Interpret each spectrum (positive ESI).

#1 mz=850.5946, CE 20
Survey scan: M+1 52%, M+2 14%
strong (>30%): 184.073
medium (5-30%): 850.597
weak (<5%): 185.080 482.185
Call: Ion C48H85NO9P+, likely [M+H]+ of C48H84NO9P; structure open. Class: Glycerophospholipids. (p = 0.84). Retention 201 s.
Assigned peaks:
- 184.073 C5H15NO4P+
- 850.597 C48H85NO9P+ precursor

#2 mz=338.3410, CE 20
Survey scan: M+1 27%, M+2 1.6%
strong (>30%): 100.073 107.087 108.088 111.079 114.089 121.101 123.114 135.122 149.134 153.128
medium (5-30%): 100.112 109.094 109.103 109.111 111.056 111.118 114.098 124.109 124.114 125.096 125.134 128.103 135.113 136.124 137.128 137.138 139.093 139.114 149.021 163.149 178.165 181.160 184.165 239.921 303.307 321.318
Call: The ion is C22H44NO+. Some main peaks are unassigned, so the spectrum may be mixed. Retention 202 s.

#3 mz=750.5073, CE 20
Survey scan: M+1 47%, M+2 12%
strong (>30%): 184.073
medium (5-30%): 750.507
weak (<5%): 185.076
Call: Ion C42H73NO8P+, likely [M+H]+ of C42H72NO8P; structure open. Class: Glycerophospholipids. (p = 0.86). Retention 202 s.
Assigned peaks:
- 184.073 C5H15NO4P+
- 750.507 C42H73NO8P+ precursor

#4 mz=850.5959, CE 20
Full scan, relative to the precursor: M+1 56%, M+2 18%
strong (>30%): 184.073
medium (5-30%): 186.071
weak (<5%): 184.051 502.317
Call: Likely the lipid PC 40:6;O (C48H84NO9P, [M+H]+). (p = 0.82). Retention 202 s.
Assigned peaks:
- 184.073 C5H15NO4P+

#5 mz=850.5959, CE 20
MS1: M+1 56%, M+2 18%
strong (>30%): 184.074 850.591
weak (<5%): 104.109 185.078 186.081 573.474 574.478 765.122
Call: Likely the lipid PC 40:6;O (C48H84NO9P, [M+H]+). This scan alone may not settle the call. (p = 0.78). Retention 203 s.

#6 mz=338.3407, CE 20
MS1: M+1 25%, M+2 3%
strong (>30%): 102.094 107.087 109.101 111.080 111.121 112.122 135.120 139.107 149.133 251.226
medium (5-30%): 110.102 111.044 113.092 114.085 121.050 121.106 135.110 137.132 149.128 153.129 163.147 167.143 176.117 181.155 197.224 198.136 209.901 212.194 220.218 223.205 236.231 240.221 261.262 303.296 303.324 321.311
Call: Tentative composition C22H44NO+. This scan alone may not settle the call. Some main peaks are unassigned, so the spectrum may be mixed. Retention 204 s.

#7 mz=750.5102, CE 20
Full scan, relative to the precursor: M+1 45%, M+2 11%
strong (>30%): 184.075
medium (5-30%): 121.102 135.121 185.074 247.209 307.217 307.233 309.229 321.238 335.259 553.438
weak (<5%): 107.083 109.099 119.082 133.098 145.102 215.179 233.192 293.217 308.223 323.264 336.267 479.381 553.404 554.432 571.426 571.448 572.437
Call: Tentatively the lipid PC 34:5;O (C42H74NO9P, [M+H-H2O]+). (p = 0.56). Retention 204 s.
Assigned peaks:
- 335.259 C21H35O3+
- 571.426 C36H60O3P+

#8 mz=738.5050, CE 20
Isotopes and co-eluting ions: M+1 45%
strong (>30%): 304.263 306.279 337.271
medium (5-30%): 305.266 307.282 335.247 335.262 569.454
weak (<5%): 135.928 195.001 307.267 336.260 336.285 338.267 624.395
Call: [M+H]+ of C41H72NO8P; a weak lead is LNAPE 36:5|LNAPE 18:2/N-18:3, CCC=CCC=CCC=CCCCCCCCC(=O)NCCOP(=O)(O)OCC(O)COC(=O)CCCCCCCC=CCC=CCCCCC or something close to it. Class: Glycerophospholipids. (p = 0.53). Retention 204 s.
Structure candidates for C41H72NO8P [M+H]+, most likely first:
- LNAPE 36:5|LNAPE 18:2/N-18:3, CCC=CCC=CCC=CCCCCCCCC(=O)NCCOP(=O)(O)OCC(O)COC(=O)CCCCCCCC=CCC=CCCCCC (0.53)
- something else (0.47)
Assigned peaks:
- 304.263 C20H34NO+
- 306.279 C20H36NO+
- 337.271 C21H37O3+
- 338.267 C20H36NO3+

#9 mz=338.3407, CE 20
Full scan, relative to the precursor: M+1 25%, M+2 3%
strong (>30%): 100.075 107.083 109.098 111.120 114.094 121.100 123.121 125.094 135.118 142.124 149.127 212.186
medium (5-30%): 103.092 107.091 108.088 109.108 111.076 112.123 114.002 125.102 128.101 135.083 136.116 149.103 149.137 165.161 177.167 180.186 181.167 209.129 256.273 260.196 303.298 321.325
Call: Tentative composition C22H44NO+. Some main peaks are unassigned, so the spectrum may be mixed. Retention 205 s.

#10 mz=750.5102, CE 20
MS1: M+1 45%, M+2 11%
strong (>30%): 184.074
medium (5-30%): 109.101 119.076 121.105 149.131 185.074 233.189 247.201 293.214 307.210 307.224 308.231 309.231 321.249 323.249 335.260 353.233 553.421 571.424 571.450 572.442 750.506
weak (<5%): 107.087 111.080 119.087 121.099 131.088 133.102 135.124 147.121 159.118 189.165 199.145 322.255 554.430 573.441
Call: Tentatively the lipid PC 34:5;O (C42H74NO9P, [M+H-H2O]+). (p = 0.52). Retention 205 s.
Assigned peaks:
- 109.101 C8H13+
- 111.080 C7H11O+
- 184.074 C5H15NO4P+
- 233.189 C16H25O+
- 353.233 C20H33O5+
- 750.506 C42H73NO8P+ precursor

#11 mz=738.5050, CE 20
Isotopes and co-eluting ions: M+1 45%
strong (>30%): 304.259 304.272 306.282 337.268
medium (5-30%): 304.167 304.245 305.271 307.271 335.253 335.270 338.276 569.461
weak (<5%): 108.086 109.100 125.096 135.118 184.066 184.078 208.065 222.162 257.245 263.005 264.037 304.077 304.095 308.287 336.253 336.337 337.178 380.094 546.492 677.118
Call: The ion is C41H73NO8P+. Retention 205 s.

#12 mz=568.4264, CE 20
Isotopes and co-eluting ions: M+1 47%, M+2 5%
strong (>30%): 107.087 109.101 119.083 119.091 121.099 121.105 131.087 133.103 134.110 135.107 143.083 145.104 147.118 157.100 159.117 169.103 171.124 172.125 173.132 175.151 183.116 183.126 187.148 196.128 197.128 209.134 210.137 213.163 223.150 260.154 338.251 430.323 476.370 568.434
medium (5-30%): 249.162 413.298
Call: Fragments with one fitting formula: 173.132 C13H17+, 159.117 C12H15+, 131.087 C10H11+. Retention 207 s.

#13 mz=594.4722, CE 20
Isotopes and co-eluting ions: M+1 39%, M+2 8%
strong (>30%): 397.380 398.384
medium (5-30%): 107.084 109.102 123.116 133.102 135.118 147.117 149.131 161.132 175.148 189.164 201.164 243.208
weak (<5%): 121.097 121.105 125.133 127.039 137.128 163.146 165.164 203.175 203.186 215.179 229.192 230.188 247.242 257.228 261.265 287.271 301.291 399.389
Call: [M+NH4]+ of C35H60O6; a weak lead is Daucosterol, CCC(CCC(C)C1CCC2C3CC=C4CC(OC5OC(CO)C(O)C(O)C5O)CCC4(C)C3CCC12C)C(C)C or something close to it. Class: Steroids and steroid derivatives. (p = 0.56). Retention 207 s.
Structure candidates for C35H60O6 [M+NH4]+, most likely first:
- Daucosterol, CCC(CCC(C)C1CCC2C3CC=C4CC(OC5OC(CO)C(O)C(O)C5O)CCC4(C)C3CCC12C)C(C)C (0.56)
- something else (0.44)
Assigned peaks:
- 109.102 C8H13+
- 123.116 C9H15+
- 133.102 C10H13+
- 147.117 C11H15+
- 149.131 C11H17+
- 161.132 C12H17+
- 175.148 C13H19+
- 189.164 C14H21+
- 201.164 C15H21+
- 215.179 C16H23+
- 397.380 C29H49+

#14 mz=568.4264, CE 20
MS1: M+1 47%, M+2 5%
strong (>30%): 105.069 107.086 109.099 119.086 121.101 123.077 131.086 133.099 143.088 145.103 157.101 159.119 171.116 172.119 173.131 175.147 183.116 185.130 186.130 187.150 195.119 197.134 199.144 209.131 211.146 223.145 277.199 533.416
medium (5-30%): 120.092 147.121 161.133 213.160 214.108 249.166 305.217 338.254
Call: Fragments with one fitting formula: 161.133 C12H17+, 157.101 C12H13+, 131.086 C10H11+, 119.086 C9H11+, 107.086 C8H11+, 105.069 C8H9+. Retention 207 s.

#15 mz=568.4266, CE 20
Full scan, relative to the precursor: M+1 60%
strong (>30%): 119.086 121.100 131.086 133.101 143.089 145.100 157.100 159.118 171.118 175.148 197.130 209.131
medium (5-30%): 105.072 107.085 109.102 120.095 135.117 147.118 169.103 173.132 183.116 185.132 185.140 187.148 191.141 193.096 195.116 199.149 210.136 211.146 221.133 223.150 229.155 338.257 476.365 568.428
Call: Fragments with one fitting formula: 173.132 C13H17+, 147.118 C11H15+, 131.086 C10H11+, 119.086 C9H11+, 109.102 C8H13+. Retention 208 s.

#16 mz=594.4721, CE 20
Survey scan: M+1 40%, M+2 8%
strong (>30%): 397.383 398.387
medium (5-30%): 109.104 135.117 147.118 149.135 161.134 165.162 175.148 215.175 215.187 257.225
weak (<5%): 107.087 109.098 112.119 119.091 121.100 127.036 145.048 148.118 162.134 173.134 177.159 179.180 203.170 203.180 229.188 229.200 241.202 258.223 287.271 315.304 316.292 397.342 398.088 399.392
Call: [M+NH4]+ of C35H60O6; a weak lead is Daucosterol, CCC(CCC(C)C1CCC2C3CC=C4CC(OC5OC(CO)C(O)C(O)C5O)CCC4(C)C3CCC12C)C(C)C or something close to it. Class: Steroids and steroid derivatives. (p = 0.56). Retention 208 s.
Structure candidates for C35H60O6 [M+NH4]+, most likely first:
- Daucosterol, CCC(CCC(C)C1CCC2C3CC=C4CC(OC5OC(CO)C(O)C(O)C5O)CCC4(C)C3CCC12C)C(C)C (0.26)
- something else (0.74)
Assigned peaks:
- 175.148 C13H19+
- 257.225 C19H29+
- 287.271 C21H35+
- 397.383 C29H49+

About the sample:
Listed for the study as a whole: Arabidopsis thaliana, Oryza sativa, Solanum melongena, blank sample
Acquired on: Waters XEVO-G2QTOF
Title: A lipidome atlas in MS-DIAL 4 (Plants study)
Repository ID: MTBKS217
